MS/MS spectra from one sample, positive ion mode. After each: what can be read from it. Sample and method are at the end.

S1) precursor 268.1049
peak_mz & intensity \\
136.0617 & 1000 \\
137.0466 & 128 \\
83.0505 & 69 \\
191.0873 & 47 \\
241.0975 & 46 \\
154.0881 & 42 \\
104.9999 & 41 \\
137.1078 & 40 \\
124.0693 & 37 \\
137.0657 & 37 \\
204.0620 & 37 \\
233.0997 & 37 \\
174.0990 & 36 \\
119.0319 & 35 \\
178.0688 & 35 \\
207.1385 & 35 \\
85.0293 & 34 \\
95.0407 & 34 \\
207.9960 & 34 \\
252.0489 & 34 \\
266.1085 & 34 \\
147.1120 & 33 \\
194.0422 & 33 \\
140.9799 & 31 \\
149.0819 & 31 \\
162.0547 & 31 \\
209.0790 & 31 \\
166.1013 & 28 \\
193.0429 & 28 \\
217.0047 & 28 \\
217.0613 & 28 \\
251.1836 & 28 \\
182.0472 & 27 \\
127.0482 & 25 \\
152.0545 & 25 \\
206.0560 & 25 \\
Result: C10H14N5O4+; most likely C10H13N5O4 as [M+H]+. No structure assigned. Likely class: Purine nucleosides. tR 0.6 min.
Possible structures for C10H13N5O4 [M+H]+ (probability): 0.19 Adenosine, Nc1ncnc2c1ncn2C1OC(CO)C(O)C1O; 0.81 not listed

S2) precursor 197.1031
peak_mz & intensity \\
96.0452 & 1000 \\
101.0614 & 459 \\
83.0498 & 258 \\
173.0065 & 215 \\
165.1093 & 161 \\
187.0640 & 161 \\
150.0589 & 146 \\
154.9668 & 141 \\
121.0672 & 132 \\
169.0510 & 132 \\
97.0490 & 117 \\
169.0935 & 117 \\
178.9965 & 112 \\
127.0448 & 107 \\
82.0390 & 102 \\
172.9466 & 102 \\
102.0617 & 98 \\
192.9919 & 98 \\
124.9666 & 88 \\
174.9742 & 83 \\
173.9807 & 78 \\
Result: Tentative composition C8H13N4O2+. Another ion of the same compound would help confirm this. tR 0.7 min.

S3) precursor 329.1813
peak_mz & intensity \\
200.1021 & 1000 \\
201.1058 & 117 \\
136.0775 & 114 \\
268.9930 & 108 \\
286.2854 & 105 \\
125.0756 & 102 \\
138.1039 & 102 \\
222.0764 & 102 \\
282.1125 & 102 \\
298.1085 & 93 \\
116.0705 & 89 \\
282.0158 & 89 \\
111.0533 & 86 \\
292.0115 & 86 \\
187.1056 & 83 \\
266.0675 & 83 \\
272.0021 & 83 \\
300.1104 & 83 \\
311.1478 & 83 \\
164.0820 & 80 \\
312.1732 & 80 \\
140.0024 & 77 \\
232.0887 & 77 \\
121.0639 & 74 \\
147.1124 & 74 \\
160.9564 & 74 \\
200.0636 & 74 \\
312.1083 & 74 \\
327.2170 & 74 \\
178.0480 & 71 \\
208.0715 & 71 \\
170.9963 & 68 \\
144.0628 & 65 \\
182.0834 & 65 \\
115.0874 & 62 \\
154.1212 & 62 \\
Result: Fragments with one fitting formula: 147.1124 C6H15N2O2+, 116.0705 C5H10NO2+. tR 0.7 min.

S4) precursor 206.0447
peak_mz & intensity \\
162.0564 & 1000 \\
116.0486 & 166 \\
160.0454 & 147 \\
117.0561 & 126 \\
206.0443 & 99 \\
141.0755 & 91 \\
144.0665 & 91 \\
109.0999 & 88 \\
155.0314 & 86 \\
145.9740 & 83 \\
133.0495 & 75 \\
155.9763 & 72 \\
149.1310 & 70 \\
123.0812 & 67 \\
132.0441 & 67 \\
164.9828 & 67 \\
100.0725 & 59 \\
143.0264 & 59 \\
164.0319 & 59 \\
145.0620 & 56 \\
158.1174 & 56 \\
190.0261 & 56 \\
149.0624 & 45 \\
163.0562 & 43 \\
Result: Composition C10H8NO4+; not identified further. Another ion of the same compound would help confirm this. tR 0.8 min.

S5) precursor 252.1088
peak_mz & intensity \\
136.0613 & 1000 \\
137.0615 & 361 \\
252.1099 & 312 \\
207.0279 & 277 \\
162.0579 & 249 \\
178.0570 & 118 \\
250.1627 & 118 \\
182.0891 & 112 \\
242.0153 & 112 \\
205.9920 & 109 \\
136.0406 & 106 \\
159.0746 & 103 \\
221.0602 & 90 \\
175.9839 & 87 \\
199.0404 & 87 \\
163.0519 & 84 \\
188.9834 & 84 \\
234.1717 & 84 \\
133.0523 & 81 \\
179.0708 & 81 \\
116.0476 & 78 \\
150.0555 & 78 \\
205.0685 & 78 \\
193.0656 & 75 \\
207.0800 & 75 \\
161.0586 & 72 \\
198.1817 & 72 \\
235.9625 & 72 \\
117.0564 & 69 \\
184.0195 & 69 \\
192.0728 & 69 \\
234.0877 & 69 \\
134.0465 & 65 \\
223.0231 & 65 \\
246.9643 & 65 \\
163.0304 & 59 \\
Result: Tentative composition C10H14N5O3+. tR 1.0 min.

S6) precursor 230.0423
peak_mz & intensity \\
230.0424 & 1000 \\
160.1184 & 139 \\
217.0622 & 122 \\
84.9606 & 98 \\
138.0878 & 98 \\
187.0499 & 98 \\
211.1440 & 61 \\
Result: Composition C10H9NNaO4+; not identified further. Another ion of the same compound would help confirm this. tR 1.5 min.

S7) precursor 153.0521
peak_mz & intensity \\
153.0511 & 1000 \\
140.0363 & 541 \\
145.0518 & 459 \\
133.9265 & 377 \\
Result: Tentative composition C6H10NaO3+. tR 1.6 min.

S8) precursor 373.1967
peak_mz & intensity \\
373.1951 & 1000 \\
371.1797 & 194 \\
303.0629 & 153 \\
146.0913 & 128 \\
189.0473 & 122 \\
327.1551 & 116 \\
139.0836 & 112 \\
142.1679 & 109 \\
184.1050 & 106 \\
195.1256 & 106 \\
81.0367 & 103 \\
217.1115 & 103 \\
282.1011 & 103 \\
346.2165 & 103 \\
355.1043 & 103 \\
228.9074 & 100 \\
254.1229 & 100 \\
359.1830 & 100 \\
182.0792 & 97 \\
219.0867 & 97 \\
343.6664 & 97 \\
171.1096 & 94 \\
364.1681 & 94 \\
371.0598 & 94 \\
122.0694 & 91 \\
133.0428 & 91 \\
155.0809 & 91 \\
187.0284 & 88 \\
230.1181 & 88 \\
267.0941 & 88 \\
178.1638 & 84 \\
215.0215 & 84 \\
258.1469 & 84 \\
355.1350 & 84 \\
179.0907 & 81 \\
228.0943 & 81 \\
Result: Tentative composition C17H29N2O7+. Another ion of the same compound would help confirm this. tR 1.9 min.

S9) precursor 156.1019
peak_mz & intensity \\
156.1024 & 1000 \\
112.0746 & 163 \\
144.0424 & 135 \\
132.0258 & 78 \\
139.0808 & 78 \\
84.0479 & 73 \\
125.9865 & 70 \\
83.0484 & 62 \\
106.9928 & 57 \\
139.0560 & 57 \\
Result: Tentative composition C8H14NO2+. tR 2.1 min.

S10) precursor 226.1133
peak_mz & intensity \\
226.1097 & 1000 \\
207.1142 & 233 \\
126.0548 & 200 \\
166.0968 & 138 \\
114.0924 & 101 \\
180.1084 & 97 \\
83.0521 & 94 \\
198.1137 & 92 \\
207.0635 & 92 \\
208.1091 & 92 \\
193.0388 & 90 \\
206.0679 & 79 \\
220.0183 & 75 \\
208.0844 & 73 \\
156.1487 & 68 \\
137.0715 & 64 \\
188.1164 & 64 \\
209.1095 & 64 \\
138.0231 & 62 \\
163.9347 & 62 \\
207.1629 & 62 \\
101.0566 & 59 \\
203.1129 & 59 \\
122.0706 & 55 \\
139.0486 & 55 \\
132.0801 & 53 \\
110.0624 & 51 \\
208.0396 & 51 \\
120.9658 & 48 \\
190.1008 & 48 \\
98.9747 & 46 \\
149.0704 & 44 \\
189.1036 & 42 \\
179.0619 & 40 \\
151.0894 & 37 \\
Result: Neutral losses: CH2O2 to 180.1084. tR 2.1 min.

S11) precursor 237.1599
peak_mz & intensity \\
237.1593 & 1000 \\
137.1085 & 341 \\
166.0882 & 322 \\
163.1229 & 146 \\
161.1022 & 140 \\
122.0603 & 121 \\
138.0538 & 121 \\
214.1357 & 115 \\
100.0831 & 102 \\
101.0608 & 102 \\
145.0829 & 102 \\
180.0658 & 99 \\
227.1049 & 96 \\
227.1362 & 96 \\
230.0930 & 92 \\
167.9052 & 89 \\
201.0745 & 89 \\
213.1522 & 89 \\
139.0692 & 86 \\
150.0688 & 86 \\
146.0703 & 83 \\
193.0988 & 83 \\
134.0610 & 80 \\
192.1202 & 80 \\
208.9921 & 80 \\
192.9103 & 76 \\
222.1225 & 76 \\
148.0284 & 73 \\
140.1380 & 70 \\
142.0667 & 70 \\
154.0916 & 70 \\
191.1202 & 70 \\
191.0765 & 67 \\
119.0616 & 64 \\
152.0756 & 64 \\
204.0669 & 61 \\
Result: Tentative composition C13H21N2O2+. This scan alone may not settle the call. tR 2.2 min.

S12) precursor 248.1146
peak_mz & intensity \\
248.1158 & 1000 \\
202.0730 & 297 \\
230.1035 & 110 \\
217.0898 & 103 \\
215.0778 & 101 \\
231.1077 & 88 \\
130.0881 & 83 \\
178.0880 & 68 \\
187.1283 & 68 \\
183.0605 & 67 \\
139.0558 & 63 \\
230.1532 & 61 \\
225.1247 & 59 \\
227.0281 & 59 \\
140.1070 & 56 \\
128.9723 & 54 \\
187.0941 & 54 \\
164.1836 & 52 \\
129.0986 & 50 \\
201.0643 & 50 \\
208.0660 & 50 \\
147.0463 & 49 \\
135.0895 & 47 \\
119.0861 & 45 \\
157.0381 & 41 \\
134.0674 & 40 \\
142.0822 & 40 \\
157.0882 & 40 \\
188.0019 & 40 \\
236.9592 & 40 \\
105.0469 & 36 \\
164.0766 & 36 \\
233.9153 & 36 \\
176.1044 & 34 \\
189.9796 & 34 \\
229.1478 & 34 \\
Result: Composition C11H14N5O2+; not identified further. This scan alone may not settle the call. tR 2.2 min.

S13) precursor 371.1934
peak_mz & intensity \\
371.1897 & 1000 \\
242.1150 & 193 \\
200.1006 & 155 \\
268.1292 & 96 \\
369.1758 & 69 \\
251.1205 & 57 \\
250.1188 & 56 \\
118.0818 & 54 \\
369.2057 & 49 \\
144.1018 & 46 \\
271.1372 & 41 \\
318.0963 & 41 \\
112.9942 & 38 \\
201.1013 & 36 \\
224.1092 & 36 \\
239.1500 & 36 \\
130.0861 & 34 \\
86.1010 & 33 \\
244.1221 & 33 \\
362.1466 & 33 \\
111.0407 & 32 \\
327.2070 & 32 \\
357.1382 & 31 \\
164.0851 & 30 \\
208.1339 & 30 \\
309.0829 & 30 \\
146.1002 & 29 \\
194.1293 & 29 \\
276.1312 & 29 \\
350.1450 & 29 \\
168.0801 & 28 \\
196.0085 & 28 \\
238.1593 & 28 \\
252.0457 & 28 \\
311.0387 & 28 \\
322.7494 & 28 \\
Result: Fragments with one fitting formula: 144.1018 C7H14NO2+, 130.0861 C6H12NO2+. tR 2.3 min.

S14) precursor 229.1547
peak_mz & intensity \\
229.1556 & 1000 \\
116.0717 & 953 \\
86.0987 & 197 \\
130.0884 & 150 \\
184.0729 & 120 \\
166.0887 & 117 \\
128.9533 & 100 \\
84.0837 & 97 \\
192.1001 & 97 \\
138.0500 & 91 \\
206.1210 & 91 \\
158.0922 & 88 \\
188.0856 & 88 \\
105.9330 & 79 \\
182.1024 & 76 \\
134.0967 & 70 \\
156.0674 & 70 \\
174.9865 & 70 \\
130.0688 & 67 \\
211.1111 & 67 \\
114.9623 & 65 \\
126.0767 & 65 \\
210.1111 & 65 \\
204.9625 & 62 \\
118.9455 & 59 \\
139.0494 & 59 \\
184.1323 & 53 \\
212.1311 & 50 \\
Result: C11H21N2O3+; most likely C11H20N2O3 as [M+H]+. No structure assigned. tR 2.3 min.

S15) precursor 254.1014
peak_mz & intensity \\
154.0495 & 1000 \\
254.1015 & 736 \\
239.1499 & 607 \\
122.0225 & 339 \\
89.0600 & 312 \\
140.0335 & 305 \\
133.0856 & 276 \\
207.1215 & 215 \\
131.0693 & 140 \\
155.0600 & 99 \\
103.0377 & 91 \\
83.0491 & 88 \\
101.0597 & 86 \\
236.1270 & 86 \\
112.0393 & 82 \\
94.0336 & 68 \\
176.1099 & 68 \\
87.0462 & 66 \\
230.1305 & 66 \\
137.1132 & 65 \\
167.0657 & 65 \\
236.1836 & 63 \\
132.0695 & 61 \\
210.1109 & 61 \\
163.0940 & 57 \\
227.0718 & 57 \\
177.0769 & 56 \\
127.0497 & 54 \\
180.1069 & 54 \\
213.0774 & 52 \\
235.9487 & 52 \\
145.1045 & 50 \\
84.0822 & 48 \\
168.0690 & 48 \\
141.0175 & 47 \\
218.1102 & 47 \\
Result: Fragments with one fitting formula: 112.0393 C5H6NO2+, 101.0597 C5H9O2+, 89.0600 C4H9O2+, 83.0491 C5H7O+. Possible markers: 89.0600 (polyethylene glycol unit). tR 2.3 min.

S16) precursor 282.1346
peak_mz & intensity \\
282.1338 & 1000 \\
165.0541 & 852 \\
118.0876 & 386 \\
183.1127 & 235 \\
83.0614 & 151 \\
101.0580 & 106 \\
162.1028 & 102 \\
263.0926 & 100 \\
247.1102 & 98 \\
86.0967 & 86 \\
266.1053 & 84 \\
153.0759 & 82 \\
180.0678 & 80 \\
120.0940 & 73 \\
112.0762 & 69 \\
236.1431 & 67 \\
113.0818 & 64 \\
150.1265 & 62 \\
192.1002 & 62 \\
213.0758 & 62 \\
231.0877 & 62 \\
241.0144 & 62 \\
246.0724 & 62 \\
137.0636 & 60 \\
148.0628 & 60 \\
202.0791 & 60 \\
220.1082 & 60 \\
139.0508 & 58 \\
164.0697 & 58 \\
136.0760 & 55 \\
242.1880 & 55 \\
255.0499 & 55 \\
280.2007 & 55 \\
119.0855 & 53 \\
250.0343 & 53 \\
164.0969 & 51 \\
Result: Fragments with one fitting formula: 162.1028 C9H12N3+, 136.0760 C8H10NO+, 119.0855 C9H11+, 113.0818 C4H9N4+, 112.0762 C6H10NO+, 86.0967 C5H12N+. tR 2.3 min.

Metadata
Organism: Homo sapiens
Instrument: maXis impact HD
Preparation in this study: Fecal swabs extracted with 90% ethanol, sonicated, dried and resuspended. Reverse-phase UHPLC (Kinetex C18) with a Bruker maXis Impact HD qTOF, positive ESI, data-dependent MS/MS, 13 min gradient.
Extract: 90% ethanol-water
Material: stool (fecal swab)
Method: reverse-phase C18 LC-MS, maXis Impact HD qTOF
Title: American Gut Phase 1 - Metabolomics
